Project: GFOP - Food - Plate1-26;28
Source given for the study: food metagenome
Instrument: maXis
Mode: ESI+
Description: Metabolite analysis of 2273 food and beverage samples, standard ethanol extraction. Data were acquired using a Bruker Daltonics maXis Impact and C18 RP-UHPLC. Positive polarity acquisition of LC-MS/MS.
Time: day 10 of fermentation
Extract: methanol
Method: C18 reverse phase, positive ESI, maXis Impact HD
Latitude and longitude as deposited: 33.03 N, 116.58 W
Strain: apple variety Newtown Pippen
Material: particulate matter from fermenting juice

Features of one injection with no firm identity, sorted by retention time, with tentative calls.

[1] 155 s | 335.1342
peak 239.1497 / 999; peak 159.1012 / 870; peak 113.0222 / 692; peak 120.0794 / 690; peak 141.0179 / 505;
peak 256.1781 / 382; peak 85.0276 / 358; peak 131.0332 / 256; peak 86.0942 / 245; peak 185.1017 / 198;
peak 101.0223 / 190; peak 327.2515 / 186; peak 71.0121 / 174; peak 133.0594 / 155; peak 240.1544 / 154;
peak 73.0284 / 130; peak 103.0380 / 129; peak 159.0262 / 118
Mass differences fit C6H8O6 to 159.1012. Small ions: 159.1012 C8H15O3+, 141.0179 C6H5O4+, 113.0222 C5H5O3+, 103.0380 C4H7O3+, 101.0223 C4H5O3+, 85.0276 C4H5O2+, 73.0284 C3H5O2+, 71.0121 C3H3O2+. No formula scored well. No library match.

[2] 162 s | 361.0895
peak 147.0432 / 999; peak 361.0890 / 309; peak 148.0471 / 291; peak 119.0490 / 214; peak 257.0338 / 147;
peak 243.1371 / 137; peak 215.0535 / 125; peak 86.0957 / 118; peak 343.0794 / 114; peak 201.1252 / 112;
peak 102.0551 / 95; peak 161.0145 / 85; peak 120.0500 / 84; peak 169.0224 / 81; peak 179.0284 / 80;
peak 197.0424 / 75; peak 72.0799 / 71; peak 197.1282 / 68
Small ions: 102.0551 C4H8NO2+, 86.0957 C5H12N+, 72.0799 C4H10N+. No formula scored well. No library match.

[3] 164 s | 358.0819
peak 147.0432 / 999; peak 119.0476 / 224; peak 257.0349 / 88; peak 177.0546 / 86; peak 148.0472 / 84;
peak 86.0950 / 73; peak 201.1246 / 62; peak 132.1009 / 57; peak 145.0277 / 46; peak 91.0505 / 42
No formula scored well. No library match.

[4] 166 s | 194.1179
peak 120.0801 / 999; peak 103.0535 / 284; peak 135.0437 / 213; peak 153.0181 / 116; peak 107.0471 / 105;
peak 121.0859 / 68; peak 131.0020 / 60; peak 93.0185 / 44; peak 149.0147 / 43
[M+H]+ of C11H15NO2; best candidate, uncertain: Ethyl L-phenylalanate, CCOC(=O)C(N)Cc1ccccc1.
Candidates for C11H15NO2 [M+H]+, with the chance of each: Ethyl L-phenylalanate, CCOC(=O)C(N)Cc1ccccc1 0.62; something else 0.38
Peak formulas, by exact mass: 103.0535 = C8H7+ loss of C3H9NO2; 120.0801 = C8H10N+ loss of C3H6O2; 135.0437 = C8H7O2+ loss of C3H9N

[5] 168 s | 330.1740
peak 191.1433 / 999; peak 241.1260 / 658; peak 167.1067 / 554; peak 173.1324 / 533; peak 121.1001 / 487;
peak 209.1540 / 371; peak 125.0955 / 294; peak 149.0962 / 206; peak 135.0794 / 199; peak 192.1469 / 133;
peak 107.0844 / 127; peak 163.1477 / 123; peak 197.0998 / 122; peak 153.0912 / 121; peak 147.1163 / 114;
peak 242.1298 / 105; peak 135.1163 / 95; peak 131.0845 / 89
Composition C16H28NO4S+; not identified further.
Peak formulas, by exact mass: 107.0844 = C8H11+; 121.1001 = C9H13+; 125.0955 = C8H13O+; 131.0845 = C10H11+; 135.0794 = C9H11O+; 135.1163 = C10H15+; 147.1163 = C11H15+; 149.0962 = C10H13O+; 153.0912 = C9H13O2+; 163.1477 = C12H19+; 167.1067 = C10H15O2+; 173.1324 = C13H17+

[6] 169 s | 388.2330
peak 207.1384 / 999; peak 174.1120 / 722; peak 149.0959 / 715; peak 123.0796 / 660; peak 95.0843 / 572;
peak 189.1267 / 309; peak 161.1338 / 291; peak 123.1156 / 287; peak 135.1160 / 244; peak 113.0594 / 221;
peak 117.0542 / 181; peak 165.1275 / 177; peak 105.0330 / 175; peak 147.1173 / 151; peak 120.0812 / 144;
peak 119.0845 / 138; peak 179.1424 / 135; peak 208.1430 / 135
Small ions: 174.1120 C8H16NO3+, 149.0959 C10H13O+, 135.1160 C10H15+, 123.1156 C9H15+, 119.0845 C9H11+, 117.0542 C5H9O3+, 113.0594 C6H9O2+. No formula scored well. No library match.

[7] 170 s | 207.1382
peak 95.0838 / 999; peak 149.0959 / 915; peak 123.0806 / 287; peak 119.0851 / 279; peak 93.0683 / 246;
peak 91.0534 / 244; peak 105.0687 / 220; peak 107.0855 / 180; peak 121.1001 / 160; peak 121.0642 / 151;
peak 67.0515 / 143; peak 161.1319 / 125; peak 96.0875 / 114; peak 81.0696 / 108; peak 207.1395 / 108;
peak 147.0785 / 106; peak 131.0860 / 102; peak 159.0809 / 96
Ion C13H19O2+, likely [M+H]+ of C13H18O2; structure open.
Candidates for C13H18O2 [M+H]+, with the chance of each: 4-Oxo-b-ionone, CC(=O)C=CC1=C(C)C(=O)CCC1(C)C 0.06; 3,5,5-trimethyl-4-[(E)-3-oxobut-1-enyl]cyclohex-3-en-1-one, CC(=O)C=CC1=C(C)CC(=O)CC1(C)C 0.04; something else 0.90
Peak formulas, by exact mass: 81.0696 = C6H9+; 91.0534 = C7H7+; 105.0687 = C8H9+; 107.0855 = C8H11+; 119.0851 = C9H11+ loss of C4H8O2; 121.0642 = C8H9O+ loss of C5H10O; 121.1001 = C9H13+ loss of C4H6O2; 123.0806 = C8H11O+ loss of C5H8O; 131.0860 = C10H11+ loss of C3H8O2; 149.0959 = C10H13O+ loss of C3H6O; 161.1319 = C12H17+ loss of CH2O2; 207.1395 = C13H19O2+ (precursor)

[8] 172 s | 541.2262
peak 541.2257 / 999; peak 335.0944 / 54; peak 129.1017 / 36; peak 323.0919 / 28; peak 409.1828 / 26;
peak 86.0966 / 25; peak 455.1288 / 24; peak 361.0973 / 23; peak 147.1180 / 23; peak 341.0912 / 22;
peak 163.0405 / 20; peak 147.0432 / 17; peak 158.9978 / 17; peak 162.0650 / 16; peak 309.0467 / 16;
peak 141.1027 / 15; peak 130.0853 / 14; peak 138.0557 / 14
Mass differences fit C5H8O4 to 409.1828. Small ions: 129.1017 C6H13N2O+, 86.0966 C5H12N+. No formula scored well. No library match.

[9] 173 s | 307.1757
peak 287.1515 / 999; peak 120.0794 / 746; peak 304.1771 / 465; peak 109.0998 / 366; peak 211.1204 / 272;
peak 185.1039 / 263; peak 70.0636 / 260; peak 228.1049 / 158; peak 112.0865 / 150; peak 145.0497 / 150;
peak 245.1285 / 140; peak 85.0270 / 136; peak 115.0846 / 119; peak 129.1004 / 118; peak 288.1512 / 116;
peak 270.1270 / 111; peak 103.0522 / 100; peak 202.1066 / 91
Small ions: 112.0865 C5H10N3+. No formula scored well. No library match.

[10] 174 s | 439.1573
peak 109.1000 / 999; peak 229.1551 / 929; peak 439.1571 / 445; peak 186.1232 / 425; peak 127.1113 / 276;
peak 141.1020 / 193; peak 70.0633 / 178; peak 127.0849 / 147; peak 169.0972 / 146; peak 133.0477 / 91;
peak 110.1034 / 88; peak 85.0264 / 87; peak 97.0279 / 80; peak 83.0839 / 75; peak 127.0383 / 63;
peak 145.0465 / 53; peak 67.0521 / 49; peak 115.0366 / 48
Small ions: 141.1020 C7H13N2O+, 127.1113 C8H15O+, 127.0383 C6H7O3+, 97.0279 C5H5O2+. No formula scored well. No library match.

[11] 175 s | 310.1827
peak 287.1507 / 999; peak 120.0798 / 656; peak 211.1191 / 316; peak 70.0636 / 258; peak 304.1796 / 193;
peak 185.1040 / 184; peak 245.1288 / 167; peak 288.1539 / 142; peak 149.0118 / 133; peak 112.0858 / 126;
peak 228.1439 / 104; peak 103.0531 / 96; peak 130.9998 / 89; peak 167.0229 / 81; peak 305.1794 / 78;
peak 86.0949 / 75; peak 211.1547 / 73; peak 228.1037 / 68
Small ions: 120.0798 C8H10N+, 112.0858 C5H10N3+, 103.0531 C8H7+. No formula scored well. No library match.

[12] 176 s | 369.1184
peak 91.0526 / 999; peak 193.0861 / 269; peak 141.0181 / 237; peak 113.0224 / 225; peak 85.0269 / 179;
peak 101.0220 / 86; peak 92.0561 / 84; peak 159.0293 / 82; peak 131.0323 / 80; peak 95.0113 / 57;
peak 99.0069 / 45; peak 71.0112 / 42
Composition C17H21O9+; not identified further. A better scan would help confirm this. Much of the strong signal is not assigned to this ion.

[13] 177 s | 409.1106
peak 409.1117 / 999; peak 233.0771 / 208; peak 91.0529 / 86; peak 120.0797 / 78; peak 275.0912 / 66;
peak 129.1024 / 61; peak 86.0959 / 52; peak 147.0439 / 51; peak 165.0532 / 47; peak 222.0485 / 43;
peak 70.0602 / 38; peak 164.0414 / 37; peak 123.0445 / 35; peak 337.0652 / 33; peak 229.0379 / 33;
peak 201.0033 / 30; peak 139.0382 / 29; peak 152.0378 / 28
Mass differences fit C6H8O6 to 233.0771. Small ions: 139.0382 C7H7O3+, 129.1024 C6H13N2O+, 120.0797 C8H10N+, 86.0959 C5H12N+. No formula scored well. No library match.

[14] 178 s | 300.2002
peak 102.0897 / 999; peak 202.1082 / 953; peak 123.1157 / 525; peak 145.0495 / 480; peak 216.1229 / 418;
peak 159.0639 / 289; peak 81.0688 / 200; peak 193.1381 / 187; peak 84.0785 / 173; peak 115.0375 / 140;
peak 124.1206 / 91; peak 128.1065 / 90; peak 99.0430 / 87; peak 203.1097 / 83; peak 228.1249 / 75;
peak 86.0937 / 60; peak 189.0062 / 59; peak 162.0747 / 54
Likely magnesium adduct ion: MgC12H31NO4Na+.

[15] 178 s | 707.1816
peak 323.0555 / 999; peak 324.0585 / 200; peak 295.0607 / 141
Formula candidates: C26H36N4O17P+, score 0.11. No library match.

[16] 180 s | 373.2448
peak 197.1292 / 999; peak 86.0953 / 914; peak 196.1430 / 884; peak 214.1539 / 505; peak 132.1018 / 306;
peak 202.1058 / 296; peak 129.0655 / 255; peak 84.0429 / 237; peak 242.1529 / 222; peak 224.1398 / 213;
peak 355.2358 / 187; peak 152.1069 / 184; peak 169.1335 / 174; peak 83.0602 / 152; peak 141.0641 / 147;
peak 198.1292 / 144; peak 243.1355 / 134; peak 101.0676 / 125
Composition C17H33N4O5+; not identified further.
Peak formulas, by exact mass: 83.0602 = C4H7N2+; 86.0953 = C5H12N+; 129.0655 = C5H9N2O2+; 132.1018 = C6H14NO2+; 152.1069 = C9H14NO+; 169.1335 = C9H17N2O+; 196.1430 = C10H18N3O+; 202.1058 = C9H16NO4+; 214.1539 = C10H20N3O2+; 224.1398 = C13H20O3+•; 242.1529 = C16H20NO+; 243.1355 = C14H17N3O+•

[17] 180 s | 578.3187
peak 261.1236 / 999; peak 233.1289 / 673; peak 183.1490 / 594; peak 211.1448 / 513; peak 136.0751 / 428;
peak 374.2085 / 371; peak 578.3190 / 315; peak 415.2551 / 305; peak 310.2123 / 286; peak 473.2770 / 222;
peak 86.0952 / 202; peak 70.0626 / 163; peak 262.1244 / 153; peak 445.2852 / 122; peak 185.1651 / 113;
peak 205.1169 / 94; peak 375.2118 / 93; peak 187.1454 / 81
Ion C28H44N5O8+, likely [M+H]+ of C28H43N5O8; structure open.

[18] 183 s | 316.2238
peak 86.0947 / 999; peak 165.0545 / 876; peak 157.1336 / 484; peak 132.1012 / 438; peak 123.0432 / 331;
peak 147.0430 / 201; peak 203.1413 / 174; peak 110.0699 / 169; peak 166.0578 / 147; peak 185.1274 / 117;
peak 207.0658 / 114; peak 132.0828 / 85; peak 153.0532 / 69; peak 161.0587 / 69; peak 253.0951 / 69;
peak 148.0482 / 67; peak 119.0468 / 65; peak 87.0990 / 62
Ion C15H30N3O4+, likely [M+H]+ of C15H29N3O4; structure open.
Peak formulas, by exact mass: 110.0699 = C5H8N3+; 123.0432 = C7H7O2+; 132.1012 = C6H14NO2+; 147.0430 = C9H7O2+; 153.0532 = C8H9O3+; 157.1336 = C8H17N2O+; 161.0587 = C10H9O2+; 165.0545 = C9H9O3+; 185.1274 = C9H17N2O2+; 203.1413 = C14H19O+

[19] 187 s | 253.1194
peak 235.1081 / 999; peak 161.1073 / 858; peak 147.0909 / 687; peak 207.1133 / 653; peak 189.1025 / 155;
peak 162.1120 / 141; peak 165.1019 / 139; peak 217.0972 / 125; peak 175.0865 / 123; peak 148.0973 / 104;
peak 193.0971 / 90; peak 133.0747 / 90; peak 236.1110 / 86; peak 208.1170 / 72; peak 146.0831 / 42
Composition C12H17N2O4+; not identified further.

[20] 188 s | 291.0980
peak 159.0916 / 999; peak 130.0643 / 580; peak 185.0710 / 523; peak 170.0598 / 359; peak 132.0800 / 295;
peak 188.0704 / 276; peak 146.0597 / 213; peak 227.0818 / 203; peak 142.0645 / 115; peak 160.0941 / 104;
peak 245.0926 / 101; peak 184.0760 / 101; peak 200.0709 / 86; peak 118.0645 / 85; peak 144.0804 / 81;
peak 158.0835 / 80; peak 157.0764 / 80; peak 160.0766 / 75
[M+H]+ of C14H14N2O5; best candidate, uncertain: Malonyltryptophan, O=C(O)CC(=O)NC(Cc1c[nH]c2ccccc12)C(=O)O. Class: Carboxylic acids and derivatives.
Candidates for C14H14N2O5 [M+H]+, with the chance of each: Malonyltryptophan, O=C(O)CC(=O)NC(Cc1c[nH]c2ccccc12)C(=O)O 0.67; something else 0.33
Peak formulas, by exact mass: 118.0645 = C8H8N+; 130.0643 = C9H8N+; 132.0800 = C9H10N+; 142.0645 = C10H8N+; 144.0804 = C10H10N+; 146.0597 = C9H8NO+; 159.0916 = C10H11N2+; 170.0598 = C11H8NO+; 185.0710 = C11H9N2O+; 188.0704 = C11H10NO2+

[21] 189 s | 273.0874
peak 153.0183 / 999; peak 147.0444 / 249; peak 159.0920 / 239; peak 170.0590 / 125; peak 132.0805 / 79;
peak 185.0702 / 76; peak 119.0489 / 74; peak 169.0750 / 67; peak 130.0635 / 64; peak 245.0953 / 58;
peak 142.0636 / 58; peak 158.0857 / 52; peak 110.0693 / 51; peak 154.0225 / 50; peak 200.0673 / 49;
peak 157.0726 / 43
Tentatively Malonyltryptophan, O=C(O)CC(=O)NC(Cc1c[nH]c2ccccc12)C(=O)O or a related isomer (C14H14N2O5, [M+H-H2O]+). This ion alone may not settle the call.
Peak formulas, by exact mass: 119.0489 = C8H7O+; 132.0805 = C9H10N+; 142.0636 = C10H8N+; 147.0444 = C9H7O2+; 153.0183 = C7H5O4+; 159.0920 = C10H11N2+; 169.0750 = C11H9N2+; 170.0590 = C11H8NO+; 185.0702 = C11H9N2O+ loss of C3H4O3

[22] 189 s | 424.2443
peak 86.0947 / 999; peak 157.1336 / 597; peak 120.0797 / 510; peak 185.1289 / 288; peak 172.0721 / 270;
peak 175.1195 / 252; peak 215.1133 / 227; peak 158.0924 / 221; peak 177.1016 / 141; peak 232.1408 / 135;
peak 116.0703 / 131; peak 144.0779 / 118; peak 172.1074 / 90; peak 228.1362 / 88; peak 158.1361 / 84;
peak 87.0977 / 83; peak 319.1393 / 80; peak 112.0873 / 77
Small ions: 172.1074 C7H14N3O2+, 157.1336 C8H17N2O+, 120.0797 C8H10N+, 116.0703 C5H10NO2+. No formula scored well. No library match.

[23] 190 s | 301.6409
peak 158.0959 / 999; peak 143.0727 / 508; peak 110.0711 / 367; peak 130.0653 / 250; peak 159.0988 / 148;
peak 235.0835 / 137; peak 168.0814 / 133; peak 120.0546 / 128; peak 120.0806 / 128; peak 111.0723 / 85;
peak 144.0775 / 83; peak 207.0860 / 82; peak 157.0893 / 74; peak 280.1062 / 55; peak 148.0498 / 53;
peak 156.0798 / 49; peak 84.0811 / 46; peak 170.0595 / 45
No formula scored well. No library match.

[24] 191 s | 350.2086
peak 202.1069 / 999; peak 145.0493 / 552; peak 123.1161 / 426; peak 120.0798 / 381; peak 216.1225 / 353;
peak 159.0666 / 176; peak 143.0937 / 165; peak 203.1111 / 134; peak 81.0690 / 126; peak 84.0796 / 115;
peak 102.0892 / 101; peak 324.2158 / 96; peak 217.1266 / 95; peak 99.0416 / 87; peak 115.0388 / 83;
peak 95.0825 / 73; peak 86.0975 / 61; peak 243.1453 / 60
Ion C18H28N3O4+, likely [M+H]+ of C18H27N3O4; structure open. A better scan would help confirm this.
Peak formulas, by exact mass: 81.0690 = C6H9+; 84.0796 = C5H10N+; 115.0388 = C5H7O3+; 120.0798 = C8H10N+; 123.1161 = C9H15+; 145.0493 = C6H9O4+; 159.0666 = C10H9NO+•; 202.1069 = C9H16NO4+; 216.1225 = C10H18NO4+

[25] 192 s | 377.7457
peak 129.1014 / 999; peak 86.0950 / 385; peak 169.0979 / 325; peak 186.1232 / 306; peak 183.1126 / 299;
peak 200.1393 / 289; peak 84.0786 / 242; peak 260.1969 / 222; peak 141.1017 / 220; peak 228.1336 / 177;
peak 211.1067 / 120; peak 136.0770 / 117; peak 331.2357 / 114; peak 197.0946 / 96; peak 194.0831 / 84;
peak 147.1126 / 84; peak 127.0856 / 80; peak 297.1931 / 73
Small ions: 147.1126 C6H15N2O2+, 141.1017 C7H13N2O+. No formula scored well. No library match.
